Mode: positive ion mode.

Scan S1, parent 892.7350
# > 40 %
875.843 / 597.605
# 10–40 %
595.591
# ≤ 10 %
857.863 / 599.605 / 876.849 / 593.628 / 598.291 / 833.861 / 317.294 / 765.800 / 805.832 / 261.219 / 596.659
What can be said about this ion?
Composition C57H98NO6+; not identified further. A better scan would help confirm this. Some main peaks are unassigned, so the spectrum may be mixed. Retention time: 67.5 min.

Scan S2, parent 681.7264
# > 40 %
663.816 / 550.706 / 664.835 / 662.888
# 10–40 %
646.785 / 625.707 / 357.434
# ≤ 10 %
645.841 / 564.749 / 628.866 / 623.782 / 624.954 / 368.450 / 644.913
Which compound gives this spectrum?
Reads as inorganic or metal-containing ion. (p = 0.65). Retention time: 68.0 min.

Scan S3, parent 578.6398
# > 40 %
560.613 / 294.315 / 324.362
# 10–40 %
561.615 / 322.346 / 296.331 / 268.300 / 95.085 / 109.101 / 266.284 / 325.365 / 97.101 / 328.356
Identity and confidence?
By mass alone: 109.101 C8H13+, 97.101 C7H13+, 95.085 C7H11+. Retention time: 68.3 min.

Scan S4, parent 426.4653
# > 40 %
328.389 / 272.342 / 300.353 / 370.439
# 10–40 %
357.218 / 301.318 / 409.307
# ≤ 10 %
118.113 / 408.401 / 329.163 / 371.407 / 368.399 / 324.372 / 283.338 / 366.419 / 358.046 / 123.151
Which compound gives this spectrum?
Composition C28H60NO+; not identified further. A better scan would help confirm this. Some main peaks are unassigned, so the spectrum may be mixed. Retention time: 68.6 min.

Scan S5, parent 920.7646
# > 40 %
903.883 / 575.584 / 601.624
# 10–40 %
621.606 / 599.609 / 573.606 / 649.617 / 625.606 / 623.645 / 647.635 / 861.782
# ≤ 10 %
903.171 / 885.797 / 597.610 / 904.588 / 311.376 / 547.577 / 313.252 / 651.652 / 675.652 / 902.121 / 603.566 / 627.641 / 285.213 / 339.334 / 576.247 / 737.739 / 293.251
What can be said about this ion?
Best ion formula, uncertain: C59H102NO6+. Retention time: 68.8 min.

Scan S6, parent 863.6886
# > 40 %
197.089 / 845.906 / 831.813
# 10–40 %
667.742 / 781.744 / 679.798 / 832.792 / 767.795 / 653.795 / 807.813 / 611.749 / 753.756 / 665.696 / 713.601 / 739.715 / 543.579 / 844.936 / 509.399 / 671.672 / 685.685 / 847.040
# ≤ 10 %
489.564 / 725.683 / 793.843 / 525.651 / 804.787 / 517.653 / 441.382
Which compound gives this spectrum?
Main product ions: 713.601 C53H77+, 509.399 C34H53O3+. Best ion formula, uncertain: C59H91O4+. Some main peaks are unassigned, so the spectrum may be mixed. Retention time: 68.9 min.

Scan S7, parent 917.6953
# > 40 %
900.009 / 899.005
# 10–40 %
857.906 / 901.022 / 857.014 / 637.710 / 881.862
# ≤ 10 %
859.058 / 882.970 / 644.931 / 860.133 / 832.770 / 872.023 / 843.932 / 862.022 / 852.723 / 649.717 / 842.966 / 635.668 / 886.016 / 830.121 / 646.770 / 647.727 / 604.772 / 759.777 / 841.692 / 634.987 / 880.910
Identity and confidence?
Best ion formula, uncertain: C57H98KO6+. This ion alone may not settle the call. Retention time: 69.0 min.

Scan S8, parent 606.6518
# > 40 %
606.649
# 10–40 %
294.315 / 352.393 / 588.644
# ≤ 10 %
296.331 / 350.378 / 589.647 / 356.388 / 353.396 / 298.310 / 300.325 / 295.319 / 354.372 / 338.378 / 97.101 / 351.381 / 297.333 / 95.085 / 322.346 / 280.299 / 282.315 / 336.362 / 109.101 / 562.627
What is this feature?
Tentative formulas, best first: C41H84NO+ (score 0.90, explains 81%). The first would be C41H83NO as [M+H]+. Under C41H84NO+: fragment formulas: 588.644 C41H82N+, 352.393 C24H50N+, 296.331 C20H42N+, 294.315 C20H40N+. Mass differences fit H2O to 588.644. Retention time: 69.7 min.

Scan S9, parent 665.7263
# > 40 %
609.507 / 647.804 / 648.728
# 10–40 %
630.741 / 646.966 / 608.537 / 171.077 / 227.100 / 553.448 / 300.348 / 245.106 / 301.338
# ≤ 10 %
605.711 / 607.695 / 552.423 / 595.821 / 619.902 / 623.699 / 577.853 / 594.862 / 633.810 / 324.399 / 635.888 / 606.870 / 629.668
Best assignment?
Reads as inorganic or metal-containing ion. (p = 0.65). Retention time: 69.7 min.

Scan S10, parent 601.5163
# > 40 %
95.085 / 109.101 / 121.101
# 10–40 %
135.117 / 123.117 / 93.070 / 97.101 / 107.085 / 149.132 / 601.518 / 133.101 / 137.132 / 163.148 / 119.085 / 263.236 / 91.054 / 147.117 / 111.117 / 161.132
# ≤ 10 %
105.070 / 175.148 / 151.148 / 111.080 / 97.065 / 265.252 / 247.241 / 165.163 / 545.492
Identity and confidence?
Fragments: 135.117 C10H15+, 121.101 C9H13+, 109.101 C8H13+, 95.085 C7H11+. C39H69O4+; most likely C39H70O5 as [M+H-H2O]+. No structure assigned. (p = 0.84). Retention time: 70.3 min.

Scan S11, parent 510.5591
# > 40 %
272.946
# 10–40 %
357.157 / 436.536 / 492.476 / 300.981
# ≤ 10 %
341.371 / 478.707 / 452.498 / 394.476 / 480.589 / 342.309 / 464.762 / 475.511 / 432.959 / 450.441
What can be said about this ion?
Composition C34H72NO+; not identified further. A better scan would help confirm this. Retention time: 70.9 min.

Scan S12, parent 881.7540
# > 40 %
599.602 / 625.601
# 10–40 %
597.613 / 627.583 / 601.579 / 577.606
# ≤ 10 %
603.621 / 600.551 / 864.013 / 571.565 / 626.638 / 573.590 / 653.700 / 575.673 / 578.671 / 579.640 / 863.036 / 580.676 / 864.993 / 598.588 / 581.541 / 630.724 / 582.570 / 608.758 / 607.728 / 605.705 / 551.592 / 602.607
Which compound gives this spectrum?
Composition C55H102NaO6+; not identified further. A better scan would help confirm this. Retention time: 71.0 min.

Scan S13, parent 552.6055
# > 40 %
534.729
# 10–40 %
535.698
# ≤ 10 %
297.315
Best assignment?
Best ion formula, uncertain: C37H78NO+. Retention time: 71.4 min.

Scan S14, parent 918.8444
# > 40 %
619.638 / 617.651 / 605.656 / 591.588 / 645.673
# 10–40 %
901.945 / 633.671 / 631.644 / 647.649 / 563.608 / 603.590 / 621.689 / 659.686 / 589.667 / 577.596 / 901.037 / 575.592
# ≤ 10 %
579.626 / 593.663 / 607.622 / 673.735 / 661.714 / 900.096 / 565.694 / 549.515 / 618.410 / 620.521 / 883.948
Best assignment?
Composition C58H112NO6+; not identified further. Retention time: 72.0 min.

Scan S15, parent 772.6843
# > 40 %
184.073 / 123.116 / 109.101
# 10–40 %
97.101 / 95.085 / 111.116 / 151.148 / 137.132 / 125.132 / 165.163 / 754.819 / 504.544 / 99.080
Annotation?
By mass alone: 151.148 C11H19+, 137.132 C10H17+, 125.132 C9H17+, 123.116 C9H15+, 111.116 C8H15+, 109.101 C8H13+, 97.101 C7H13+, 95.085 C7H11+. Retention time: 72.6 min.

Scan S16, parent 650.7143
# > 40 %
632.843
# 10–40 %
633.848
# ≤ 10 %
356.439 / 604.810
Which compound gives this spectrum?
Reads as inorganic or metal-containing ion. (p = 0.65). Retention time: 73.1 min.

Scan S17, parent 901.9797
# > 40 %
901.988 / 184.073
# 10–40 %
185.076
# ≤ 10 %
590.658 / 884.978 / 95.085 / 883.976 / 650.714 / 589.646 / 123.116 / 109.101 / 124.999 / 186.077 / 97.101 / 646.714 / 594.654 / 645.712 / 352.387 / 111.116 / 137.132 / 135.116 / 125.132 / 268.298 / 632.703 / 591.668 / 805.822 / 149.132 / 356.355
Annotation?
By mass alone: 123.116 C9H15+, 109.101 C8H13+, 97.101 C7H13+, 95.085 C7H11+. Retention time: 74.0 min.

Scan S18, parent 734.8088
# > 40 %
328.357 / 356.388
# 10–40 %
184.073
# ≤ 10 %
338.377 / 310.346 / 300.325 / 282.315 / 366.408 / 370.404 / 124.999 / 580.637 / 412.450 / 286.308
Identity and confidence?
Tentative formulas, best first: C50H104NO+ (score 0.79, explains 82%). Retention time: 75.7 min.

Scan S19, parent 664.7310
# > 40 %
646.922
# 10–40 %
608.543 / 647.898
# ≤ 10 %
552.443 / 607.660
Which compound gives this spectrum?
Reads as inorganic or metal-containing ion. (p = 0.80). Retention time: 76.3 min.

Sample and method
Organism: Homo sapiens
Mass spectrometer: LTQ Orbitrap Velos
Preparation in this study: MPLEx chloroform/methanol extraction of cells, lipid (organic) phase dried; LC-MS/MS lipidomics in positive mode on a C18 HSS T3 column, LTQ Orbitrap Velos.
Time: 24 h
Treatment: mock infection (control)
Method: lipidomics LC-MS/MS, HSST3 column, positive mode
Material: primary lung fibroblasts
Data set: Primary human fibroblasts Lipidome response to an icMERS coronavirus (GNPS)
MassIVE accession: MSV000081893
